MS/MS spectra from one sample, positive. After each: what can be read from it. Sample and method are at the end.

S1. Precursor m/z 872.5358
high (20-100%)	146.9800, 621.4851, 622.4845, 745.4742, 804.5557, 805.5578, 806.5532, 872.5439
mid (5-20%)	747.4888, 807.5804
No confident match or formula. It comes off at 7.5 min.

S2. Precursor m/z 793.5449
high (20-100%)	86.0965 [C5H12N+], 146.9815 [C2H5NaO4P+], 184.0728, 542.4958, 666.4888, 667.4950 [C41H68N2O3P+], 725.5588, 726.5576, 790.5313, 791.5498
Ion formula probably C42H79N2NaO8P+. This ion alone may not settle the call. It comes off at 7.5 min.

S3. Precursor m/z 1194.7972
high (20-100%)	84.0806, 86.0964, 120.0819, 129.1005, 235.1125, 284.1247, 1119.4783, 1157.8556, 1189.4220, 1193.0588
Low-mass fragments fit 86.0964 C5H12N+, 84.0806 C5H10N+. Often a marker: 86.0964 (leucine or isoleucine immonium), 84.0806 (lysine or pipecolate immonium); isomers are possible. It comes off at 7.5 min.

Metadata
Organism: Homo sapiens
MS platform: maXis
Study: DrugMetabolism
Accession: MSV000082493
